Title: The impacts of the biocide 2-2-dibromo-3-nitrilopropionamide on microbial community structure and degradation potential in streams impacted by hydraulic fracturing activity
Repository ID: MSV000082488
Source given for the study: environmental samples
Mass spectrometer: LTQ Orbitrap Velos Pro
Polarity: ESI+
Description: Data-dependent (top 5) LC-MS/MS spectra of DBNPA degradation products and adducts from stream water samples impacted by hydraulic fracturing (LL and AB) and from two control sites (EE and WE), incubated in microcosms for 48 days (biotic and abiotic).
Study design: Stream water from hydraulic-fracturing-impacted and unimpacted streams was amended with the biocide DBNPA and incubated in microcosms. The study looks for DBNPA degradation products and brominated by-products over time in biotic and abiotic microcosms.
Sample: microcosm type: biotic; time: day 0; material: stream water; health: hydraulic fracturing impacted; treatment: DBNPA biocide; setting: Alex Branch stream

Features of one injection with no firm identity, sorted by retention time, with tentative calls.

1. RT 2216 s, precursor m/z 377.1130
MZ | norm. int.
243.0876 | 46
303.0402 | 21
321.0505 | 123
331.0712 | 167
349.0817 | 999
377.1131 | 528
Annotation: Mass differences fit C2H4 to 349.0817, C2H6O to 331.0712, C4H8 to 321.0505. Tentative formulas, best first: C21H17N2O5+ 0.49; C19H22O6P+ 0.08.

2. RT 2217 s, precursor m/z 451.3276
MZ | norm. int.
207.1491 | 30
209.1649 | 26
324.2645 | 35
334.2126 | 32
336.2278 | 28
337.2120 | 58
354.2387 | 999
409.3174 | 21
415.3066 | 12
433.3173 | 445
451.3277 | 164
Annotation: Mass differences fit H2O to 433.3173. Assigned ions: 433.3173 C24H41N4O3+, 354.2387 C18H32N3O4+. Tentative composition C24H43N4O4+.
Possible structures for C24H42N4O4 [M+H]+ (probability): O=C1CCCCC(=O)NCCCCCCNC(=O)CCCCC(=O)NCCCCC=CN1 (in silico) (0.12) | not listed (0.88)

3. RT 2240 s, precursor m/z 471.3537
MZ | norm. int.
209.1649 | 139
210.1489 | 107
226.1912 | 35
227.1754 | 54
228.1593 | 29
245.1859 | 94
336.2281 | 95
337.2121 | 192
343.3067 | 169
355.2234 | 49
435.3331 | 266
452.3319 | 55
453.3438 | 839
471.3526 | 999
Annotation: Mass differences fit H2O to 453.3438, 2 H2O to 435.3331. Fragments: 453.3438 C24H45N4O4+, 435.3331 C24H43N4O3+, 343.3067 C18H39N4O2+, 209.1649 C12H21N2O+. [M+H]+ of C24H46N4O5, probably NCCCCCCNC(=O)CCCCC(=O)NCCCCCCNC(=O)CCCCC(=O)O. Likely class: Fatty Acyls.
Possible structures for C24H46N4O5 [M+H]+ (probability): NCCCCCCNC(=O)CCCCC(=O)NCCCCCCNC(=O)CCCCC(=O)O (0.75) | not listed (0.25)

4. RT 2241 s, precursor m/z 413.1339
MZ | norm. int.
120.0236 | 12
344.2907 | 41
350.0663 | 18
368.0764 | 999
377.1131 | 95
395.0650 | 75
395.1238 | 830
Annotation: Mass differences fit H2O to 395.1238, C2H7N to 368.0764. Tentative formulas, best first: C21H21N2O7+ 0.67. The first would be C21H20N2O7 as [M+H]+. Assuming C21H21N2O7+: peaks explained: 395.1238 C21H19N2O6+, 377.1131 C21H17N2O5+, 368.0764 C19H14NO7+.

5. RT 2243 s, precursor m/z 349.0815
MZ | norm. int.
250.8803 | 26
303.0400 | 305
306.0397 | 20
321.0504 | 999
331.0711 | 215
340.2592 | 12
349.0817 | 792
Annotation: Mass differences fit H2O to 331.0711, C2H4 to 321.0504, C2H6O to 303.0400. Tentative formulas, best first: C19H13N2O5+ 0.75. The first would be C19H12N2O5 as [M+H]+. Assuming C19H13N2O5+: assigned ions: 331.0711 C19H11N2O4+, 321.0504 C17H9N2O5+.

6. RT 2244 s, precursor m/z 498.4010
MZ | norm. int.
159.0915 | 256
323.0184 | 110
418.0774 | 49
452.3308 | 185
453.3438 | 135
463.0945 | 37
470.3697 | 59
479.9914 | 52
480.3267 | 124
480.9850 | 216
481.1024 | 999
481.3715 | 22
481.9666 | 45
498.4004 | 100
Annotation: Mass differences fit C2H7N to 453.3438. Small ions: 159.0915 C10H11N2+. Commonly read as 159.0915 (tryptophan immonium), though other structures fit.

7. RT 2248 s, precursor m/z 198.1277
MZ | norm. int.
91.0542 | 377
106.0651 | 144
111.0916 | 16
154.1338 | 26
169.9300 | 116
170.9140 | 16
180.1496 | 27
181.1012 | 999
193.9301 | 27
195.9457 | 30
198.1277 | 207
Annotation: Mass differences fit NH3 to 181.1012. Fragments: 181.1012 C14H13+, 106.0651 C7H8N+, 91.0542 C7H7+. Tentatively Dibenzylamine, c1ccc(CNCc2ccccc2)cc1 or a related isomer (C14H15N, [M+H]+). Likely class: Benzene and substituted derivatives.
Possible structures for C14H15N [M+H]+ (probability): Dibenzylamine, c1ccc(CNCc2ccccc2)cc1 (0.40) | not listed (0.60)

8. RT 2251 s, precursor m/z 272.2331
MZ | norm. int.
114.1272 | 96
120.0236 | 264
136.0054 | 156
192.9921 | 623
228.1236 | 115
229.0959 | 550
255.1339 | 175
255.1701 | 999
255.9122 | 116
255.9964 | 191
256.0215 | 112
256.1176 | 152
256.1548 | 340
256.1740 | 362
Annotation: Small ions: 114.1272 C7H16N+.

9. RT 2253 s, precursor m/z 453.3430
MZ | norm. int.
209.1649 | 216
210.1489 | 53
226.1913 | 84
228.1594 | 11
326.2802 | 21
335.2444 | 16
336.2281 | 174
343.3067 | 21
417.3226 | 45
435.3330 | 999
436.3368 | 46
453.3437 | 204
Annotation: Mass differences fit H2O to 435.3330. Fragment formulas: 435.3330 C24H43N4O3+, 417.3226 C24H41N4O2+, 336.2281 C18H30N3O3+, 226.1913 C12H24N3O+, 210.1489 C12H20NO2+, 209.1649 C12H21N2O+. Tentatively O=C1CCCCC(=O)NCCCCCCNC(=O)CCCCC(=O)NCCCCCCN1 (C24H44N4O4, [M+H]+). Likely class: Lactams.
Possible structures for C24H44N4O4 [M+H]+ (probability): O=C1CCCCC(=O)NCCCCCCNC(=O)CCCCC(=O)NCCCCCCN1 (0.65) | O=C1CCCCCNC(=O)CCCCCNC(=O)CCCCCNC(=O)CCCCCN1 (0.08) | not listed (0.27)

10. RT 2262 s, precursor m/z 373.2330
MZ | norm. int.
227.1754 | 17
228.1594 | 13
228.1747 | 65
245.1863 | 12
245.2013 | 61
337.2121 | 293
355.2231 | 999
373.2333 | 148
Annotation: Mass differences fit H2O to 355.2231, 2 H2O to 337.2121. Main product ions: 355.2231 C18H31N2O5+, 337.2121 C18H29N2O4+, 245.2013 C16H25N2+, 228.1747 C16H22N+. Likely formula C18H32N2O6 ([M+H]+, ion C18H33N2O6+).
Possible structures for C18H32N2O6 [M+H]+ (probability): O=C(O)CCCCC(=O)NCCCCCCNC(=O)CCCCC(=O)O (0.23) | O=C(O)CCCCCNC(=O)CCCCCNC(=O)CCCCC(=O)O (in silico) (0.13) | not listed (0.64)

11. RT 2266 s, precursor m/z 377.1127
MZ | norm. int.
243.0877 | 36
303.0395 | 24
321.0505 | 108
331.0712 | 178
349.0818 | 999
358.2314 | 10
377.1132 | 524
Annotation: Mass differences fit C2H4 to 349.0818, C2H6O to 331.0712, C4H8 to 321.0505. Tentative formulas, best first: C21H17N2O5+ 0.51. The first would be C21H16N2O5 as [M+H]+.

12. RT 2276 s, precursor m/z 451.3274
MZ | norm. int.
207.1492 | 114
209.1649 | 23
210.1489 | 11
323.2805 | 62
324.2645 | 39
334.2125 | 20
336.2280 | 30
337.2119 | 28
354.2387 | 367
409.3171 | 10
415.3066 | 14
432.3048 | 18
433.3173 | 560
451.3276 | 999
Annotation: Mass differences fit H2O to 433.3173. Fragment formulas: 433.3173 C24H41N4O3+, 354.2387 C18H32N3O4+, 336.2280 C18H30N3O3+, 324.2645 C18H34N3O2+, 323.2805 C18H35N4O+, 207.1492 C12H19N2O+. Tentative composition C24H43N4O4+.
Possible structures for C24H42N4O4 [M+H]+ (probability): O=C1CCCCC(=O)NCCCCCCNC(=O)CCCCC(=O)NCCCCC=CN1 (in silico) (0.12) | not listed (0.88)

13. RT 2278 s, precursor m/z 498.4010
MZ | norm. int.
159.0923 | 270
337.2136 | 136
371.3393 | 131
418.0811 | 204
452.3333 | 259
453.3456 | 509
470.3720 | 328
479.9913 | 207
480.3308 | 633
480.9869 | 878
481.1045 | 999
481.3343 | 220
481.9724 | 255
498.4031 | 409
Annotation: Mass differences fit C2H4 to 470.3720, C2H7N to 453.3456. Tentative composition C26H52N5O4+. A better scan would help confirm this. Much of the strong signal is not assigned to this ion.

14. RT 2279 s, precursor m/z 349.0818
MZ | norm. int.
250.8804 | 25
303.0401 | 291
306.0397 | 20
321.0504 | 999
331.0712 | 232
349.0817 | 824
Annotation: Mass differences fit H2O to 331.0712, C2H4 to 321.0504, C2H6O to 303.0401. Tentative formulas, best first: C19H13N2O5+ 0.74; C17H15F2N2O2S+ 0.16. The first would be C19H12N2O5 as [M+H]+. Assuming C19H13N2O5+: peaks explained: 331.0712 C19H11N2O4+, 321.0504 C17H9N2O5+.

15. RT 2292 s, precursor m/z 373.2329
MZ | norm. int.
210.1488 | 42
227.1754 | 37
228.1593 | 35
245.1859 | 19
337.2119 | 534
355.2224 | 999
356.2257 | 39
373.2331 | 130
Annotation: Mass differences fit H2O to 355.2224, 2 H2O to 337.2119. Likely formula C18H32N2O6 ([M+H]+, ion C18H33N2O6+).
Possible structures for C18H32N2O6 [M+H]+ (probability): O=C(O)CCCCC(=O)NCCCCCCNC(=O)CCCCC(=O)O (0.23) | O=C(O)CCCCCNC(=O)CCCCCNC(=O)CCCCC(=O)O (in silico) (0.13) | not listed (0.64)
